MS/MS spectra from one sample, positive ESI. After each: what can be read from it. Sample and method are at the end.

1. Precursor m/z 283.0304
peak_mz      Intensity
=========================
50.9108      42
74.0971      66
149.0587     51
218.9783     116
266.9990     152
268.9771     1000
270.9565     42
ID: Reads as inorganic or metal-containing ion. Retention 2.0 min.

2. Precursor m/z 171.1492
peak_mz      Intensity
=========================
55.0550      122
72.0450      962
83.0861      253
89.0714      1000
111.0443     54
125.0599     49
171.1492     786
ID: C9H19N2O+; most likely C9H18N2O as [M+H]+. No structure assigned. Retention 2.0 min.
Fragment ions: m/z 55.0550 C4H7+ | m/z 72.0450 C3H6NO+ | m/z 83.0861 C6H11+ | m/z 89.0714 C3H9N2O+ | m/z 171.1492 precursor
Chance of each structure for C9H18N2O [M+H]+: 3-Cyclohexyl-1,1-dimethylurea, CN(C)C(=O)NC1CCCCC1: 0.24 | something else: 0.76

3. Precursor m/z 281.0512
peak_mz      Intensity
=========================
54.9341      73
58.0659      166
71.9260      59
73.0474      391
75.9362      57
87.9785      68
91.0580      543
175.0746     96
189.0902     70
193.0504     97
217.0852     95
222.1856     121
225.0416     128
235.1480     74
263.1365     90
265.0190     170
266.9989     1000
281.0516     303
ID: Reads as siloxane background ion. Retention 2.0 min.

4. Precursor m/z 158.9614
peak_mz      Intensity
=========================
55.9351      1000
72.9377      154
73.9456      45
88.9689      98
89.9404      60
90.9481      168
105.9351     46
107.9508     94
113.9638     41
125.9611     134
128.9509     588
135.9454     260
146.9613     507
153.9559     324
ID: Reads as inorganic or metal-containing ion. Retention 2.1 min.

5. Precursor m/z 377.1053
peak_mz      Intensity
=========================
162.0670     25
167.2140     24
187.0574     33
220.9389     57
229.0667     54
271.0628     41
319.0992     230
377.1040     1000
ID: Best ion formula, uncertain: C13H22NaO11+. This ion alone may not settle the call. Retention 2.1 min.

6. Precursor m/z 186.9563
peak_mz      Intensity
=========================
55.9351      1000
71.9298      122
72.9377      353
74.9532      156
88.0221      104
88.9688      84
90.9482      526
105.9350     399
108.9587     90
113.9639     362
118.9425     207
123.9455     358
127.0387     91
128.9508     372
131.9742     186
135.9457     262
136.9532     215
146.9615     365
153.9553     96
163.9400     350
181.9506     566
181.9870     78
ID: Reads as inorganic or metal-containing ion. Retention 2.1 min.

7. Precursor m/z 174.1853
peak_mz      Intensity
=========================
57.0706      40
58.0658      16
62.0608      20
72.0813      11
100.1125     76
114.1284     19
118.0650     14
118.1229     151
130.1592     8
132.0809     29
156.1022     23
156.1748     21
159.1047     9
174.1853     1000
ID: [M+H]+ of C10H23NO, probably 2-(dibutylamino)ethanol, CCCCN(CCO)CCCC. Class: Organonitrogen compounds. Retention 2.1 min.
Fragment ions: m/z 57.0706 C4H9+ (piece *CCCC) | m/z 58.0658 C3H8N+ | m/z 62.0608 C2H8NO+ | m/z 72.0813 C4H10N+ | m/z 100.1125 C6H14N+ | m/z 114.1284 C7H16N+ | m/z 118.1229 C6H16NO+ (piece *N(CCO)CCCC) | m/z 130.1592 C8H20N+ | m/z 156.1748 C10H22N+ | m/z 174.1853 precursor
Chance of each structure for C10H23NO [M+H]+: 2-(dibutylamino)ethanol, CCCCN(CCO)CCCC: 0.81 | something else: 0.19

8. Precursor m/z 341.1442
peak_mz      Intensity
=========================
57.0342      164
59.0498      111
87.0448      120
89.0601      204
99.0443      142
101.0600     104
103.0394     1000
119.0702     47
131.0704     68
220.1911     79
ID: Best ion formula, uncertain: C13H25O10+. Retention 2.1 min.
Fragment ions: m/z 57.0342 C3H5O+ | m/z 59.0498 C3H7O+ | m/z 87.0448 C4H7O2+ | m/z 89.0601 C4H9O2+ | m/z 99.0443 C5H7O2+ | m/z 101.0600 C5H9O2+ | m/z 103.0394 C4H7O3+ | m/z 119.0702 C5H11O3+ | m/z 131.0704 C6H11O3+

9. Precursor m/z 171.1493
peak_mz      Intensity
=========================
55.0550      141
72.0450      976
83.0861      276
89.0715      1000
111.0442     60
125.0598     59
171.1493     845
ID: C9H19N2O+; most likely C9H18N2O as [M+H]+. No structure assigned. Retention 2.1 min.
Fragment ions: m/z 55.0550 C4H7+ | m/z 72.0450 C3H6NO+ | m/z 83.0861 C6H11+ | m/z 89.0715 C3H9N2O+ | m/z 171.1493 precursor
Chance of each structure for C9H18N2O [M+H]+: 3-Cyclohexyl-1,1-dimethylurea, CN(C)C(=O)NC1CCCCC1: 0.24 | something else: 0.76

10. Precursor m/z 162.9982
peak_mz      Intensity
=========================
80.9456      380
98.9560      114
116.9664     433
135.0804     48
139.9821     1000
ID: Reads as inorganic or metal-containing ion. Retention 2.1 min.

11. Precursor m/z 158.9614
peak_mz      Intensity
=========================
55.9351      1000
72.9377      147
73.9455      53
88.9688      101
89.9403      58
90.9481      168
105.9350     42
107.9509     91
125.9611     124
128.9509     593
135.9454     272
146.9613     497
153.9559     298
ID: Reads as inorganic or metal-containing ion. Retention 2.2 min.

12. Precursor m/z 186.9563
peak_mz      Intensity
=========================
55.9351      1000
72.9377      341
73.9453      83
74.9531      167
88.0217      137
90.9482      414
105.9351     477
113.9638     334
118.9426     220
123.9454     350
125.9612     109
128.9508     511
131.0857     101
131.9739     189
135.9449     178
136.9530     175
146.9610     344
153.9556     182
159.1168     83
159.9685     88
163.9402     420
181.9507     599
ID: Reads as inorganic or metal-containing ion. Retention 2.2 min.

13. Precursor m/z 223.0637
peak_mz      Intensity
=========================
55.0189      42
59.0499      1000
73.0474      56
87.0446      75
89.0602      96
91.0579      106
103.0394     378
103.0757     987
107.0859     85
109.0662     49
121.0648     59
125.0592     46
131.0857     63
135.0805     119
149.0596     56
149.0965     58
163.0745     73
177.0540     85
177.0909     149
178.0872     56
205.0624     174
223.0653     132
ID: By mass alone: 135.0805 C9H11O+, 131.0857 C10H11+, 121.0648 C8H9O+, 107.0859 C8H11+, 103.0757 C5H11O2+, 103.0394 C4H7O3+, 89.0602 C4H9O2+, 87.0446 C4H7O2+. Retention 2.2 min.

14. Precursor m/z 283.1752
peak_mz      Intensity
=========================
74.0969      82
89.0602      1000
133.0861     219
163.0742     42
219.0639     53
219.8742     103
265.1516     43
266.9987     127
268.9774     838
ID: Best ion formula, uncertain: C12H27O7+. This ion alone may not settle the call. Retention 2.2 min.
Fragment ions: m/z 89.0602 C4H9O2+ | m/z 133.0861 C6H13O3+

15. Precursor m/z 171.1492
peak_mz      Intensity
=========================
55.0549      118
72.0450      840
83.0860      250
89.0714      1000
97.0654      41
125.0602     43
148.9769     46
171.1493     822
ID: C9H19N2O+; most likely C9H18N2O as [M+H]+. No structure assigned. Retention 2.2 min.
Fragment ions: m/z 55.0549 C4H7+ | m/z 72.0450 C3H6NO+ | m/z 83.0860 C6H11+ | m/z 89.0714 C3H9N2O+ | m/z 97.0654 C6H9O+ | m/z 171.1493 precursor
Chance of each structure for C9H18N2O [M+H]+: 3-Cyclohexyl-1,1-dimethylurea, CN(C)C(=O)NC1CCCCC1: 0.24 | something else: 0.76

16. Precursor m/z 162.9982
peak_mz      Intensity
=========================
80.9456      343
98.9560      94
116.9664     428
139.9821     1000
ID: Reads as inorganic or metal-containing ion. Retention 2.2 min.

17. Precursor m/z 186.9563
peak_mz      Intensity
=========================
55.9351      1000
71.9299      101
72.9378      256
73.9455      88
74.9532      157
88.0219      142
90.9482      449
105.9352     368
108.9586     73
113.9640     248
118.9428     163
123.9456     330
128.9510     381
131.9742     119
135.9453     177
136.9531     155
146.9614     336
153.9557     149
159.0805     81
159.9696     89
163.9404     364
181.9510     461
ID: Reads as inorganic or metal-containing ion. Retention 2.3 min.

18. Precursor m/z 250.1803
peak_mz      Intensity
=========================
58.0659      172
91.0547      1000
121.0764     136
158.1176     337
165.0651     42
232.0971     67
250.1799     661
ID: C15H24NO2+; most likely C15H24NO2 as [M]+. No structure assigned. Retention 2.3 min.
Fragment ions: m/z 58.0659 C3H8N+ | m/z 91.0547 C7H7+ | m/z 158.1176 C8H16NO2+ | m/z 250.1799 precursor
Chance of each structure: C[N+](C)(CCCCCC(=O)O)Cc1ccccc1 as [M]+ (in silico): 0.21 | 8-(benzylamino)octanoic acid, O=C(O)CCCCCCCNCc1ccccc1 as [M+H]+: 0.03 | something else: 0.76

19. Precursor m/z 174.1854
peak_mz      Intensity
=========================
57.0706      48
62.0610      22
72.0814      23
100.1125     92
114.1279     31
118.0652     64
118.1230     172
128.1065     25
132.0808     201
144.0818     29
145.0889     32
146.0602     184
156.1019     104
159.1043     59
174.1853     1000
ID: Ion formula C10H24NO+; adduct and structure open. Retention 2.3 min.

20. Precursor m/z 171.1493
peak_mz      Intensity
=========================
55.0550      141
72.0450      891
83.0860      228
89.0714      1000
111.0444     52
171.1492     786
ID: C9H19N2O+; most likely C9H18N2O as [M+H]+. No structure assigned. Retention 2.3 min.
Fragment ions: m/z 55.0550 C4H7+ | m/z 72.0450 C3H6NO+ | m/z 83.0860 C6H11+ | m/z 89.0714 C3H9N2O+ | m/z 171.1492 precursor
Chance of each structure for C9H18N2O [M+H]+: 3-Cyclohexyl-1,1-dimethylurea, CN(C)C(=O)NC1CCCCC1: 0.24 | something else: 0.76

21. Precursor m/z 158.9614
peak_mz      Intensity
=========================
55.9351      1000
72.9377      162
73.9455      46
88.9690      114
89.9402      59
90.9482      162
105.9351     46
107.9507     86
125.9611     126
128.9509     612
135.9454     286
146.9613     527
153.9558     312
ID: Reads as inorganic or metal-containing ion. Retention 2.3 min.

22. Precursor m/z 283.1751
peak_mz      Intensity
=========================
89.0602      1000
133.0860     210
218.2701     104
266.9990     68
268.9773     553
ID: [M+H]+ of C12H26O7, probably Hexaethylene glycol, OCCOCCOCCOCCOCCOCCO. Retention 2.3 min.
Fragment ions: m/z 89.0602 C4H9O2+ (piece *CCOCCO) | m/z 133.0860 C6H13O3+ (piece *CCOCCOCCO)
Chance of each structure for C12H26O7 [M+H]+: Hexaethylene glycol, OCCOCCOCCOCCOCCOCCO: 0.85 | something else: 0.15

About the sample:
Source given for the study: environmental samples
MS platform: Q Exactive HF
Preparation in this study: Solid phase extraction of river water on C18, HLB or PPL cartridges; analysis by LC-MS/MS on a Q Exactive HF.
Sample: extract: PPL solid phase extraction; material: river water dissolved organic matter
Study: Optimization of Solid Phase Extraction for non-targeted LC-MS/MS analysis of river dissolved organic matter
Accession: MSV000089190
